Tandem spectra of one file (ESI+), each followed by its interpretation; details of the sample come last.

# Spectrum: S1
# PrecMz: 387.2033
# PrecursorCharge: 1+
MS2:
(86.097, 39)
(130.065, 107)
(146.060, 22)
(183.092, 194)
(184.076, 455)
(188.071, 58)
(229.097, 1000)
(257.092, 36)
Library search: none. Tentative formulas, best first: C20H27N4O4+ (score 0.30, explains 92%). Small ions: 130.065 C9H8N+. tR 3.1 min.

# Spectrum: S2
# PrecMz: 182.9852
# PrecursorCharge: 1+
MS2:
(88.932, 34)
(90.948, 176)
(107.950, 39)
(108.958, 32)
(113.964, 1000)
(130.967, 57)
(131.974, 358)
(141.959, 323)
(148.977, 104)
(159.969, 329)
Reads as inorganic or metal-containing ion. tR 3.1 min.

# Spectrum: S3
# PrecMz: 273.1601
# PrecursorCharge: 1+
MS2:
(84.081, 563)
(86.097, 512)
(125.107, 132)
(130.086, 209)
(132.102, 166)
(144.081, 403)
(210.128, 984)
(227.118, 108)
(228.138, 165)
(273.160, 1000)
Ion formula probably C16H21N2O2+. This spectrum alone may not be enough to confirm it. tR 3.2 min.
Peak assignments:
  84.081 C5H10N+
  86.097 C5H12N+
  125.107 C7H13N2+
  130.086 C6H12NO2+
  132.102 C6H14NO2+
  144.081 C10H10N+
  210.128 C15H16N+
  227.118 C14H15N2O+
  228.138 C15H18NO+
  273.160 C16H21N2O2+ precursor

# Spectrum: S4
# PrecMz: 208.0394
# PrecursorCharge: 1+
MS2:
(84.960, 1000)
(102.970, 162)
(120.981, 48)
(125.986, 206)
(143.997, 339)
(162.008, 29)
Reads as calcium adduct ion (CaC7H10N3O2+). tR 3.2 min.

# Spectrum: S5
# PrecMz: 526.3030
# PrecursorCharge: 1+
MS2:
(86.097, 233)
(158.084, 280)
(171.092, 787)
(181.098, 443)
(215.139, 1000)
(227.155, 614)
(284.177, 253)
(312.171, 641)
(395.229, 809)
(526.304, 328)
Ion formula probably C28H40N5O5+. tR 3.2 min.
Peak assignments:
  86.097 C5H12N+
  158.084 C10H10N2+•
  171.092 C11H11N2+
  181.098 C9H13N2O2+
  215.139 C10H19N2O3+
  227.155 C15H19N2+
  284.177 C19H24O2+•
  312.171 C18H22N3O2+
  395.229 C19H31N4O5+
  526.304 C28H40N5O5+ precursor

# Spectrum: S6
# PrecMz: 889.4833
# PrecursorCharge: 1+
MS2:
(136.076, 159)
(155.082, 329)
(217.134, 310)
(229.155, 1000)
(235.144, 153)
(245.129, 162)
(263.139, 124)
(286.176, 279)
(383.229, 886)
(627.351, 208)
[M+H]+ of C46H64N8O10; a weak lead is CCC(C)C(NC(=O)C1CCCN1C(=O)CNC(=O)C1CCCN1C(=O)C(Cc1ccccc1)NC(=O)C1CCCN1C(=O)C(Cc1ccc(O)cc1)NC(=O)C(N)C(C)C)C(=O)O or something close to it. tR 3.2 min.
Peak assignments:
  136.076 C8H10NO+
  155.082 C7H11N2O2+
  217.134 C13H17N2O+
  229.155 C11H21N2O3+
  235.144 C13H19N2O2+
  245.129 C14H17N2O2+
  263.139 C14H19N2O3+
  286.176 C13H24N3O4+
Candidates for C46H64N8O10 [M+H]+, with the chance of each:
  CCC(C)C(NC(=O)C1CCCN1C(=O)CNC(=O)C1CCCN1C(=O)C(Cc1ccccc1)NC(=O)C1CCCN1C(=O)C(Cc1ccc(O)cc1)NC(=O)C(N)C(C)C)C(=O)O 37%
  CCC(C)C(NC(=O)C1CCCN1C(=O)CNC(=O)C1CCCN1C(=O)C(Cc1ccccc1)NC(=O)C1CCCN1C(=O)C(NC(=O)C(N)Cc1ccc(O)cc1)C(C)C)C(=O)O (in silico) 3%
  other 60%

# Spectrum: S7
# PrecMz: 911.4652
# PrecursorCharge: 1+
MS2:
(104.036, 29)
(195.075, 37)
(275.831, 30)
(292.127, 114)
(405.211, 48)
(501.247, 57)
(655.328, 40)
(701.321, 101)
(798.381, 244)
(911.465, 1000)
[M+Na]+ of C46H64N8O10; a weak lead is CCC(C)C(NC(=O)C1CCCN1C(=O)CNC(=O)C1CCCN1C(=O)C(Cc1ccccc1)NC(=O)C1CCCN1C(=O)C(Cc1ccc(O)cc1)NC(=O)C(N)C(C)C)C(=O)O or something close to it. Class: Carboxylic acids and derivatives. tR 3.2 min.
Peak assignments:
  292.127 C12H19N3NaO4+
  911.465 C46H64N8NaO10+ precursor
Candidates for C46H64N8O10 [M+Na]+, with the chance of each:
  CCC(C)C(NC(=O)C1CCCN1C(=O)CNC(=O)C1CCCN1C(=O)C(Cc1ccccc1)NC(=O)C1CCCN1C(=O)C(Cc1ccc(O)cc1)NC(=O)C(N)C(C)C)C(=O)O 55%
  other 45%

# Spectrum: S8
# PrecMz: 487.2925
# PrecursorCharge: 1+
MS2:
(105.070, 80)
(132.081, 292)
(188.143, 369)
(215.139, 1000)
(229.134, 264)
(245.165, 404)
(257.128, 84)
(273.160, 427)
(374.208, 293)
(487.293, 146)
C26H39N4O5+; most likely C26H38N4O5 as [M+H]+. No structure assigned. tR 3.2 min.
Peak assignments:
  105.070 C8H9+
  132.081 C9H10N+
  188.143 C13H18N+
  215.139 C10H19N2O3+
  229.134 C14H17N2O+
  245.165 C15H21N2O+
  257.128 C15H17N2O2+
  273.160 C16H21N2O2+
  374.208 C20H28N3O4+
  487.293 C26H39N4O5+ precursor

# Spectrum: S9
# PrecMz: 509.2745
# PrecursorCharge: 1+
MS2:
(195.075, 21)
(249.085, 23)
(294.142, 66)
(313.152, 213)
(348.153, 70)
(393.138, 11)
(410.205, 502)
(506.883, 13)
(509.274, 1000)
C26H38N4NaO5+; most likely C26H38N4O5 as [M+Na]+. No structure assigned. This ion alone may not settle the call. tR 3.3 min.
Peak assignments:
  195.075 C7H12N2NaO3+
  249.085 C10H14N2NaO4+
  294.142 C12H21N3NaO4+
  348.153 C15H23N3NaO5+
  410.205 C21H29N3NaO4+
  509.274 C26H38N4NaO5+ precursor

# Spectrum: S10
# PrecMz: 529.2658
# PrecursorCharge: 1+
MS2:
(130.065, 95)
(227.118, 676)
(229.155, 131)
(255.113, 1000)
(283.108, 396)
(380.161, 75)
C27H37N4O7+; most likely C27H36N4O7 as [M+H]+. No structure assigned. This ion alone may not settle the call. tR 3.4 min.
Peak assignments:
  130.065 C9H8N+
  227.118 C14H15N2O+
  229.155 C11H21N2O3+
  255.113 C15H15N2O2+
  283.108 C16H15N2O3+
  380.161 C21H22N3O4+

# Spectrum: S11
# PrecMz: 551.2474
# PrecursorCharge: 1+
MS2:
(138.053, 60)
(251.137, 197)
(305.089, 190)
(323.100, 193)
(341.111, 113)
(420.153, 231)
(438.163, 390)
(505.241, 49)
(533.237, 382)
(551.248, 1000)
C27H36N4NaO7+; most likely C27H36N4O7 as [M+Na]+. No structure assigned. tR 3.4 min.
Peak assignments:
  138.053 C5H9NNaO2+
  251.137 C11H20N2NaO3+
  341.111 C16H18N2NaO5+
  420.153 C21H23N3NaO5+
  438.163 C21H25N3NaO6+
  505.241 C26H34N4NaO5+
  533.237 C27H34N4NaO6+
  551.248 C27H36N4NaO7+ precursor

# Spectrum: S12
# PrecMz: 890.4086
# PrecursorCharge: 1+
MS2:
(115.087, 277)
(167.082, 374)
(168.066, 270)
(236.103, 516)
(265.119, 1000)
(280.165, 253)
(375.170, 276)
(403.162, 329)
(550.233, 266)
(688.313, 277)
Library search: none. No confident formula. Small ions: 168.066 C8H10NO3+, 167.082 C8H11N2O2+, 115.087 C5H11N2O+. tR 3.5 min.

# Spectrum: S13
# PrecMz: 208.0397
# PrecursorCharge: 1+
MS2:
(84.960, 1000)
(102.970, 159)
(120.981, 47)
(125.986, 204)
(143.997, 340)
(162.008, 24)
Reads as calcium adduct ion (CaC7H10N3O2+). tR 3.5 min.

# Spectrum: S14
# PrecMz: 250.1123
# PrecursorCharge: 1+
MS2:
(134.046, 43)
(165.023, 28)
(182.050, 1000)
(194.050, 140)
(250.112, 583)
Tentatively N-(3-methylbut-2-enyl)-2-methylsulfanyl-7H-purin-6-amine, CSc1nc(NCC=C(C)C)c2[nH]cnc2n1 (C11H15N5S, [M+H]+). tR 3.6 min.
Peak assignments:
  134.046 C5H4N5+
  182.050 C6H8N5S+
  194.050 C7H8N5S+
  250.112 C11H16N5S+ precursor
Candidates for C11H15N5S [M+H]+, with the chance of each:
  N-(3-methylbut-2-enyl)-2-methylsulfanyl-7H-purin-6-amine, CSc1nc(NCC=C(C)C)c2[nH]cnc2n1 61%
  other 39%

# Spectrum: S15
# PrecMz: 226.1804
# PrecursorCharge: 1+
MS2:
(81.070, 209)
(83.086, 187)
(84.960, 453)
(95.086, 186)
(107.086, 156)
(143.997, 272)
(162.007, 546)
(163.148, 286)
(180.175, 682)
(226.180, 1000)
Ion formula probably C13H24NO2+. tR 3.7 min.
Peak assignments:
  81.070 C6H9+
  83.086 C6H11+
  95.086 C7H11+
  107.086 C8H11+
  163.148 C12H19+
  180.175 C12H22N+
  226.180 C13H24NO2+ precursor

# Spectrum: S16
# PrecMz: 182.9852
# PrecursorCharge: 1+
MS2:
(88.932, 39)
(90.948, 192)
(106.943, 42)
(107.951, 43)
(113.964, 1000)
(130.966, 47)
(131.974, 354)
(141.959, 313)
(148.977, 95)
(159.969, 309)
Reads as inorganic or metal-containing ion. tR 3.7 min.

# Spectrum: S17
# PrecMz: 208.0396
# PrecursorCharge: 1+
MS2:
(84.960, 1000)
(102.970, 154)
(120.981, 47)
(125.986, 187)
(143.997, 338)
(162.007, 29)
Reads as calcium adduct ion (CaC7H10N3O2+). tR 4.1 min.

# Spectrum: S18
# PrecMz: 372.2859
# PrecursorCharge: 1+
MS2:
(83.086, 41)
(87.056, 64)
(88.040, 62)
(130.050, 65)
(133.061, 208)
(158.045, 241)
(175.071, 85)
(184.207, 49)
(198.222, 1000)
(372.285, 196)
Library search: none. Tentative formulas, best first: C19H38N3O4+ (score 0.85, explains 97%). If right, neutral C19H37N3O4, [M+H]+. If C19H38N3O4+: peaks explained: 198.222 C13H28N+, 184.207 C12H26N+, 175.071 C6H11N2O4+, 158.045 C6H8NO4+, 133.061 C4H9N2O3+, 130.050 C5H8NO3+, 88.040 C3H6NO2+, 87.056 C3H7N2O+, 83.086 C6H11+. tR 4.1 min.

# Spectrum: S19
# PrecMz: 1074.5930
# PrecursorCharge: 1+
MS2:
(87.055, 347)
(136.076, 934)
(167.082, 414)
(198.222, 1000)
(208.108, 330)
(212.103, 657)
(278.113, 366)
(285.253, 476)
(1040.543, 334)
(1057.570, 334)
Ion formula probably C49H80N13O14+. tR 4.2 min.
Peak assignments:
  87.055 C3H7N2O+
  136.076 C8H10NO+
  167.082 C8H11N2O2+
  198.222 C13H28N+
  208.108 C10H14N3O2+
  212.103 C9H14N3O3+
  278.113 C13H16N3O4+
  285.253 C16H33N2O2+
  1057.570 C49H77N12O14+

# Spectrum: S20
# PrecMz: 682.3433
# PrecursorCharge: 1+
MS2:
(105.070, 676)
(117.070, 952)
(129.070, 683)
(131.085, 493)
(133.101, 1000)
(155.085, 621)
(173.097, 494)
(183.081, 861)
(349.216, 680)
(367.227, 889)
[M+NH4]+ of C34H48O13; a weak lead is Macrolactin W, CC1CCCC=CC=CC(O)CC(O)CC=CC=CC(OC(=O)CCC(=O)OC2OC(CO)C(O)C(O)C2O)CC=CC=CC(=O)O1 or something close to it. tR 4.2 min.
Peak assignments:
  105.070 C8H9+
  117.070 C9H9+
  129.070 C10H9+
  131.085 C10H11+
  133.101 C10H13+
  155.085 C12H11+
  173.097 C12H13O+
  183.081 C13H11O+
  349.216 C24H29O2+
  367.227 C24H31O3+
Candidates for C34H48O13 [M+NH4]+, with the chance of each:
  Macrolactin W, CC1CCCC=CC=CC(O)CC(O)CC=CC=CC(OC(=O)CCC(=O)OC2OC(CO)C(O)C(O)C2O)CC=CC=CC(=O)O1 18%
  CC1CCCC=CCCC(=O)CC(O)CC=CC=CC(OC2OC(COC(=O)CCC(=O)O)C(O)C(O)C2O)CC=CC=CC(=O)O1 10%
  other 72%

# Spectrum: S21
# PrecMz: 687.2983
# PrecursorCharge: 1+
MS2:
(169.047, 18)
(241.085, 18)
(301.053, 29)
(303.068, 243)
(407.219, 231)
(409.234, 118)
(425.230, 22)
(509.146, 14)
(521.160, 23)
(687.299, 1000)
C34H48NaO13+; most likely C34H48O13 as [M+Na]+. No structure assigned. tR 4.2 min.
Peak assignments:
  169.047 C6H10NaO4+
  301.053 C10H14NaO9+
  303.068 C10H16NaO9+
  407.219 C24H32NaO4+
  409.234 C24H34NaO4+
  425.230 C24H34NaO5+
  687.299 C34H48NaO13+ precursor
Candidates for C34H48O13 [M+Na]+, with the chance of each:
  CC1CCCC=CCCC(=O)CC(O)CC=CC=CC(OC2OC(COC(=O)CCC(=O)O)C(O)C(O)C2O)CC=CC=CC(=O)O1 13%
  Macrolactin W, CC1CCCC=CC=CC(O)CC(O)CC=CC=CC(OC(=O)CCC(=O)OC2OC(CO)C(O)C(O)C2O)CC=CC=CC(=O)O1 7%
  other 80%

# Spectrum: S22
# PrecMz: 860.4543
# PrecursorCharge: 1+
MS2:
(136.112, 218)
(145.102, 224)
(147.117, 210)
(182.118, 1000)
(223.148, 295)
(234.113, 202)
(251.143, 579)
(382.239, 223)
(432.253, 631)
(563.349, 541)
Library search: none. No confident formula. Small ions: 147.117 C11H15+, 145.102 C11H13+, 136.112 C9H14N+. tR 4.4 min.

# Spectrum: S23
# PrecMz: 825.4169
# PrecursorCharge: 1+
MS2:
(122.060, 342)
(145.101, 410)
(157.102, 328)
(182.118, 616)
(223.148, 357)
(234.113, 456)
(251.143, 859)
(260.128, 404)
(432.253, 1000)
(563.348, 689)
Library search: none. No confident formula. Small ions: 157.102 C12H13+, 145.101 C11H13+, 122.060 C7H8NO+. tR 4.4 min.

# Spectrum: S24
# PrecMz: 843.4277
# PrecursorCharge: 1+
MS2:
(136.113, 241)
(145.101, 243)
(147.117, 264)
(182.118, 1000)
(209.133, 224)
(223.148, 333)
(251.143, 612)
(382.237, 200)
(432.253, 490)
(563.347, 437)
Ion formula probably C44H63N2O14+. tR 4.4 min.
Peak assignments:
  136.113 C9H14N+
  145.101 C11H13+
  147.117 C11H15+
  182.118 C10H16NO2+
  209.133 C16H17+
  223.148 C17H19+
  251.143 C18H19O+
  382.237 C24H32NO3+
  432.253 C28H34NO3+
  563.347 C34H47N2O5+

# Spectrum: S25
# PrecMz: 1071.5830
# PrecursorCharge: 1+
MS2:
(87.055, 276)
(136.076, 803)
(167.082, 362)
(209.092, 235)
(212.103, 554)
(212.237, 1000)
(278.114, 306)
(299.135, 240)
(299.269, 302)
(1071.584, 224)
C50H79N12O14+; most likely C50H78N12O14 as [M+H]+. No structure assigned. tR 4.4 min.
Peak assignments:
  87.055 C3H7N2O+
  136.076 C8H10NO+
  167.082 C8H11N2O2+
  209.092 C10H13N2O3+
  212.103 C9H14N3O3+
  212.237 C14H30N+
  278.114 C13H16N3O4+
  299.269 C17H35N2O2+
  1071.584 C50H79N12O14+ precursor
Candidates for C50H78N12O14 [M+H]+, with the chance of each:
  Iturin A6, CC(C)CCCCCCCCCCC1CC(O)=NC(CC(N)=O)C(O)=NC(Cc2ccc(O)cc2)C(O)=NC(CC(N)=O)C(O)=NC(CCC(N)=O)C(=O)N2CCCC2C(O)=NC(CC(N)=O)C(O)=NC(CO)C(O)=N1 12%
  CCC(C)CCCCCCCCCC1CC(=O)NC(CC(N)=O)C(=O)NC(Cc2ccc(O)cc2)C(=O)NC(CC(N)=O)C(=O)NC(CCC(N)=O)C(=O)N2CCCC2C(=O)NC(CO)C(=O)NC(CC(N)=O)C(=O)N1 3%
  other 85%

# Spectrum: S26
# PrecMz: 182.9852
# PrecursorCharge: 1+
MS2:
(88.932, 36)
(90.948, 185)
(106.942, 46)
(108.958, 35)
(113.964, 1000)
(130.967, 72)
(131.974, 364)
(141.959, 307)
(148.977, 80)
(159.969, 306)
Reads as inorganic or metal-containing ion. tR 4.4 min.

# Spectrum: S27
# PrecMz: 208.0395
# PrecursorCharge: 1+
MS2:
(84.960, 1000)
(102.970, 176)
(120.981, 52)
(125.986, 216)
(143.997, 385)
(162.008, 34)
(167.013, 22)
Reads as calcium adduct ion (CaC7H10N3O2+). tR 4.5 min.

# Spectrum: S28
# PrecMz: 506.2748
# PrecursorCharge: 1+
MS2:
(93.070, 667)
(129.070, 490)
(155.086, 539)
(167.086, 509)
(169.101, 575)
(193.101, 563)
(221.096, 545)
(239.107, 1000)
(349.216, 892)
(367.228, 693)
Tentatively 7-o-malonyl macrolactin A, CC1CCCC=CC=CC(O)CC(O)CC=CC=CC(OC(=O)CC(=O)O)CC=CC=CC(=O)O1 (C27H36O8, [M+NH4]+). tR 4.5 min.
Peak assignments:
  93.070 C7H9+
  129.070 C10H9+
  155.086 C12H11+
  167.086 C13H11+
  169.101 C13H13+
  193.101 C15H13+
  221.096 C16H13O+
  239.107 C16H15O2+
  349.216 C24H29O2+
  367.228 C24H31O3+
Candidates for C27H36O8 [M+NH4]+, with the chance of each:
  7-o-malonyl macrolactin A, CC1CCCC=CC=CC(O)CC(O)CC=CC=CC(OC(=O)CC(=O)O)CC=CC=CC(=O)O1 60%
  other 40%

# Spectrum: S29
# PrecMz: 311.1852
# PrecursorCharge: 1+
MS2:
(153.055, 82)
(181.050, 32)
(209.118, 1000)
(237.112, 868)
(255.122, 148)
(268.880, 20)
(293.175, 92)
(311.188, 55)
C17H27O5+; most likely C17H26O5 as [M+H]+. No structure assigned. tR 4.6 min.
Peak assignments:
  153.055 C8H9O3+
  209.118 C12H17O3+
  237.112 C13H17O4+
  255.122 C13H19O5+
  293.175 C17H25O4+
  311.188 C17H27O5+ precursor

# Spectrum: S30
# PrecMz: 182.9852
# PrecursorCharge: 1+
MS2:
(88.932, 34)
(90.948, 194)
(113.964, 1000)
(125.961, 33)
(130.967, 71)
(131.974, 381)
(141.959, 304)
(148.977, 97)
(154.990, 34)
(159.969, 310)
Reads as inorganic or metal-containing ion. tR 4.9 min.

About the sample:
Species: Bacillus
MS platform: Q Exactive
Setting: 30 C incubation
Medium: M solid medium
Strain: 6639
Title: Bacillus 6639
